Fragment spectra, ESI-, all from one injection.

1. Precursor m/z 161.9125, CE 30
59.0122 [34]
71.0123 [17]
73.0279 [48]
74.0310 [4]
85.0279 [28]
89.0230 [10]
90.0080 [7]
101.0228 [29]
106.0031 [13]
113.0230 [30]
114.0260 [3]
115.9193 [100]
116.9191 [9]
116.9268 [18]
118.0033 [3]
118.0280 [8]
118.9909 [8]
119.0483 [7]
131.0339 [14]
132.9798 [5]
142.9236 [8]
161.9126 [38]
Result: No confident formula. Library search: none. The spectrum may be mixed. Retention time: 743 s.

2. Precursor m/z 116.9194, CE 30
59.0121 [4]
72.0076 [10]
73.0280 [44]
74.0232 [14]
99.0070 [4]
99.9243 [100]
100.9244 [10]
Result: No confident formula. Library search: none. The spectrum may be mixed. Retention time: 743 s.

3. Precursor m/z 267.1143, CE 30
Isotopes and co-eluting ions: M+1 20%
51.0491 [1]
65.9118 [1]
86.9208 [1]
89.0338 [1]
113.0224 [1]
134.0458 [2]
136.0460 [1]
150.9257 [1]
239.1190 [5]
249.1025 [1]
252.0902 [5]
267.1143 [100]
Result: Losses from the precursor: H2O to 249.1025, CO to 239.1190. Ranked ion formulas (unconfirmed): C16H15N2O2- (score 0.49, explains 56%). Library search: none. Retention time: 744 s.

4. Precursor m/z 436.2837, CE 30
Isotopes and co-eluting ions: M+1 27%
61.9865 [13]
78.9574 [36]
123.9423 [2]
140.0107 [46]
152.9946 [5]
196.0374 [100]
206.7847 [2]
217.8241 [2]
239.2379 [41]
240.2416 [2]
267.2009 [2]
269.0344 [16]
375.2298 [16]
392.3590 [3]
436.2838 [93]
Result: Composition C21H43NO6P-; not identified further. Retention time: 744 s.
Peaks:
  78.9574 O3P-
  140.0107 C2H7NO4P-
  152.9946 C3H6O5P-
  239.2379 C16H31O-
  375.2298 C19H36O5P-
  436.2838 C21H43NO6P- (precursor)

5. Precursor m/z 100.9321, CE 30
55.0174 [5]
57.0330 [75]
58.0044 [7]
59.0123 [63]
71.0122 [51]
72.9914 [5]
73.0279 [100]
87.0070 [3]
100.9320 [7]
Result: No confident formula. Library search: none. The spectrum may be mixed. Retention time: 744 s.

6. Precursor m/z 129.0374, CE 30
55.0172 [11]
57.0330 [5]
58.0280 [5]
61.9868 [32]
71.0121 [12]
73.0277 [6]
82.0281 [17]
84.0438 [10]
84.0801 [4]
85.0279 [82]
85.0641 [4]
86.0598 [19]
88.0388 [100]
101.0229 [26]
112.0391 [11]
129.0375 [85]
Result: By mass alone: 55.0172 C3H3O-. No confident formula. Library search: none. The spectrum may be mixed. Retention time: 744 s.

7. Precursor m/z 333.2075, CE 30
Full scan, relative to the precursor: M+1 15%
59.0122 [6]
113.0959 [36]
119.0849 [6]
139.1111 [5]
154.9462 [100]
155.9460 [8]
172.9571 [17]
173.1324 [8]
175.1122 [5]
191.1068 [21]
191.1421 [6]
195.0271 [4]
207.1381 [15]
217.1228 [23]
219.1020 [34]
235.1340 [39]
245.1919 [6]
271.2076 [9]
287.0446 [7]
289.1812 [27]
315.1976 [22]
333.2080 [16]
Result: Losses from the precursor: H2O to 315.1976. By mass alone: 59.0122 C2H3O2-. No confident formula. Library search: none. Retention time: 745 s.

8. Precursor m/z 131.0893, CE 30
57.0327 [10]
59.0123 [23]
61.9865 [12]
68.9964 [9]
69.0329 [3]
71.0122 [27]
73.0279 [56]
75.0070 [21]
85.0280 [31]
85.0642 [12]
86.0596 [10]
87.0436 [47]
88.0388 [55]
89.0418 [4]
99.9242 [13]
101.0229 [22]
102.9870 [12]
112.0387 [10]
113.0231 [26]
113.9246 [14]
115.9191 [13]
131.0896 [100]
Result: Tentative composition C6H12NO2-. What was isolated is the M+1 isotope of that ion. The spectrum may be mixed. Retention time: 745 s.

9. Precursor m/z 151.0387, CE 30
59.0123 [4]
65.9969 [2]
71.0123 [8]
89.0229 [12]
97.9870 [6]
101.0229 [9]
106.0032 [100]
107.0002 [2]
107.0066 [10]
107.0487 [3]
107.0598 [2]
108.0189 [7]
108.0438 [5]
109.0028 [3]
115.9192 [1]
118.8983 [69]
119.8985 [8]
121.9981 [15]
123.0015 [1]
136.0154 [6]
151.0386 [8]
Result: By mass alone: 71.0123 C3H3O2-. No confident formula. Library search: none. The spectrum may be mixed. Retention time: 745 s.

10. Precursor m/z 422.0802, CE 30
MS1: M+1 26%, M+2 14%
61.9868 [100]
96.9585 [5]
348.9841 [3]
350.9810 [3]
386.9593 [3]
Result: Reads as inorganic or metal-containing ion. Retention time: 746 s.

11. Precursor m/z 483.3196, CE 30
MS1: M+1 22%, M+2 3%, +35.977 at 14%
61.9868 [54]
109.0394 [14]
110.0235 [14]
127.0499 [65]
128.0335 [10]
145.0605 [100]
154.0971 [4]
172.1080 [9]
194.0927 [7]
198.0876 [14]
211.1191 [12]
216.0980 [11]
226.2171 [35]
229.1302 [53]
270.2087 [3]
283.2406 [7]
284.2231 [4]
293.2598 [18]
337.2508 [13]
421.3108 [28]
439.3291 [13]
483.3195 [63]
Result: Losses from the precursor: CO2 to 439.3291. Ranked ion formulas (unconfirmed): C29H43N2O4- (score 0.10, explains 96%). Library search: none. Retention time: 747 s.

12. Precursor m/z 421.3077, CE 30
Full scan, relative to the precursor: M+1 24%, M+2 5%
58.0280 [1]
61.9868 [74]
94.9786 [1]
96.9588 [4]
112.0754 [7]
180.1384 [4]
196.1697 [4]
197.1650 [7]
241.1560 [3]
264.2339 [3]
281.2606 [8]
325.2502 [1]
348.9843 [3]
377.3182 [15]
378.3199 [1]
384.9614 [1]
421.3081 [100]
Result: Losses from the precursor: CO2 to 377.3182. Ranked ion formulas (unconfirmed): C24H41N2O4- (score 0.26, explains 74%). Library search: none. Retention time: 748 s.

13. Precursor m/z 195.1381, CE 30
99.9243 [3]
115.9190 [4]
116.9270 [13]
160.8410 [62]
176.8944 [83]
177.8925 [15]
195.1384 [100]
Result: Tentative composition C12H19O2-. The spectrum may be mixed. Retention time: 749 s.

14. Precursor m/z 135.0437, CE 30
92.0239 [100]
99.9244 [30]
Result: C8H7O2-; most likely C8H8O2 as [M-H]-. No structure assigned. The spectrum may be mixed. Retention time: 749 s.

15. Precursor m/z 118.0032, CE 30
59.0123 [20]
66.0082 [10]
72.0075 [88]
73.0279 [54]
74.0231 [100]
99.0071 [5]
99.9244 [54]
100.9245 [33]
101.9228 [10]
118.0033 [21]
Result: No confident formula. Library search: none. The spectrum may be mixed. Retention time: 749 s.

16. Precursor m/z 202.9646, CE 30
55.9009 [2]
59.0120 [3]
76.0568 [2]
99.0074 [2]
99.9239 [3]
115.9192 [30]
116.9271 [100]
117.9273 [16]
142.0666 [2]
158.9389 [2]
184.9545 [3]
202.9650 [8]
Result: Reads as inorganic or metal-containing ion. Retention time: 750 s.

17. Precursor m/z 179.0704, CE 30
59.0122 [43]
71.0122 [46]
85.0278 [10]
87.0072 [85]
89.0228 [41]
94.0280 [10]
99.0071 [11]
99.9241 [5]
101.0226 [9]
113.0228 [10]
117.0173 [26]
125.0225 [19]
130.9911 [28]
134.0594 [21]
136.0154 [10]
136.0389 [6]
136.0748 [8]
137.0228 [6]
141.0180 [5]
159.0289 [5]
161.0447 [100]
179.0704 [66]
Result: C10H11O3-; most likely C10H12O3 as [M-H]-. No structure assigned. The spectrum may be mixed. Retention time: 751 s.
Structure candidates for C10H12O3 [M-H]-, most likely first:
  Propylparaben, CCCOC(=O)c1ccc(O)cc1, p=35%
  Isopropylparaben, CC(C)OC(=O)c1ccc(O)cc1, p=19%
  none of these, p=46%
Peaks:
  59.0122 C2H3O2-
  71.0122 C3H3O2-
  85.0278 C4H5O2-
  87.0072 C3H3O3-
  89.0228 C3H5O3-
  99.0071 C4H3O3-
  101.0226 C4H5O3-
  113.0228 C5H5O3-
  125.0225 C6H5O3-
  137.0228 C7H5O3-
  179.0704 C10H11O3- (precursor)

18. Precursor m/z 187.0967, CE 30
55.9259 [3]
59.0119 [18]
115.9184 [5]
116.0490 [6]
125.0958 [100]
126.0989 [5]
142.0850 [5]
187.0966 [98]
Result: Tentatively Azelaic acid, O=C(O)CCCCCCCC(=O)O (C9H16O4, [M-H]-). Retention time: 751 s.
Structure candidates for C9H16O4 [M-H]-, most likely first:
  Azelaic acid, O=C(O)CCCCCCCC(=O)O, p=53%
  3-ethylheptanedioic acid, CCC(CCCC(=O)O)CC(=O)O, p=6%
  3,4-dimethylheptanedioic acid, CC(CCC(=O)O)C(C)CC(=O)O, p=5%
  none of these, p=36%
Peaks:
  59.0119 C2H3O2-
  125.0958 C8H13O-
  187.0966 C9H15O4- (precursor)

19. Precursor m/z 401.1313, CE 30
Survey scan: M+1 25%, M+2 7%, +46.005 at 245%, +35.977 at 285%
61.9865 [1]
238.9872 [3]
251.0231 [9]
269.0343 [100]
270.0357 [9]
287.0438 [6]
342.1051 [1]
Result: Ranked ion formulas (unconfirmed): C15H21N4O9- (score 0.23, explains 100%). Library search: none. Retention time: 752 s.

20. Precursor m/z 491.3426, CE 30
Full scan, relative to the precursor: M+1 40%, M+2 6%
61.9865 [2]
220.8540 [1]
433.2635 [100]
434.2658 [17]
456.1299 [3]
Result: Ranked ion formulas (unconfirmed): C35H43N2- (score 0.20, explains 78%). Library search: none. Retention time: 752 s.

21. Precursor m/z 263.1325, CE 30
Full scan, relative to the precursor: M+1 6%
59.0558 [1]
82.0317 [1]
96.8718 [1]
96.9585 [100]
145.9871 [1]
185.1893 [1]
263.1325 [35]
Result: Ranked ion formulas (unconfirmed): C12H23O4S- (score 0.27, explains 65%). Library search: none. Retention time: 753 s.

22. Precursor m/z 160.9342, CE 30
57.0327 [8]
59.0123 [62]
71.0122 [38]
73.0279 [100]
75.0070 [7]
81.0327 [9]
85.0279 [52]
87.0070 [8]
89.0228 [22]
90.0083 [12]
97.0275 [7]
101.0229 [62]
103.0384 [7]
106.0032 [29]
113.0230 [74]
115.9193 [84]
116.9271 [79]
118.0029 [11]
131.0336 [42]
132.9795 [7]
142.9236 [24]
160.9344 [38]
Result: No confident formula. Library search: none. The spectrum may be mixed. Retention time: 753 s.

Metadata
Organism or sample type: Mus musculus
MS platform: Thermo Q Exactive Orbitrap
Study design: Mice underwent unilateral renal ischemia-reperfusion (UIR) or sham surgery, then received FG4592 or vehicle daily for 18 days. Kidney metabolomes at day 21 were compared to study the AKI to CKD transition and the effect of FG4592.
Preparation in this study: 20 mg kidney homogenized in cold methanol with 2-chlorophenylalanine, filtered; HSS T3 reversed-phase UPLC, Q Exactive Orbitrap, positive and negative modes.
Strain: C57BL/6
Treatment: unilateral ischemia-reperfusion (UIR)
Material: kidney
Method: negative mode
Time: day 21 after surgery
Data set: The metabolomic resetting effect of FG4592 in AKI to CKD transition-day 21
